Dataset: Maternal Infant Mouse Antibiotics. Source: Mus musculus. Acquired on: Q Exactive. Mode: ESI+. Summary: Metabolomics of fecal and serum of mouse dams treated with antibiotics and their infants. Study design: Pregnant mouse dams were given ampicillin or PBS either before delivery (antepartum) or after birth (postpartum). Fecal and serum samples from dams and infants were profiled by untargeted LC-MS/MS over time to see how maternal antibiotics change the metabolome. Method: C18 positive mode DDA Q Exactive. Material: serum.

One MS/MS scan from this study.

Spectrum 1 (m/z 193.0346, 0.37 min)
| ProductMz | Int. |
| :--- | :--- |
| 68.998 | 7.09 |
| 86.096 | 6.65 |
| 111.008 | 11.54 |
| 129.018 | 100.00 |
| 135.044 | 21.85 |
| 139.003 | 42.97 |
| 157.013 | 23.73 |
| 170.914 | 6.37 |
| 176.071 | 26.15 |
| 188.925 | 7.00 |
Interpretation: Tentatively Citric acid, O=C(O)CC(O)(CC(=O)O)C(=O)O (C6H8O7, [M+H]+). (p = 0.57).
Peaks: 68.998 = C3HO2+; 111.008 = C5H3O3+ (CH6O4 lost); 129.018 = C5H5O4+ (CH2O2 + H2O lost); 157.013 = C6H5O5+ (2 H2O lost)
Ranked candidates for C6H8O7 [M+H]+: Citric acid, O=C(O)CC(O)(CC(=O)O)C(=O)O 57%; 2-(dioxiran-3-ylmethyl)-2-hydroxybutanedioic acid, O=C(O)CC(O)(CC1OO1)C(=O)O 11%; 2-[(3R)-3,5,5-trihydroxy-2-oxooxolan-3-yl]acetic acid, O=C(O)CC1(O)CC(O)(O)OC1=O 10%; 2-(1-hydroperoxyethenyl)-2-hydroxybutanedioic acid, C=C(OO)C(O)(CC(=O)O)C(=O)O 5%; 3-formyloxy-3-hydroxypentanedioic acid, O=COC(O)(CC(=O)O)CC(=O)O 4%; none of these 13%
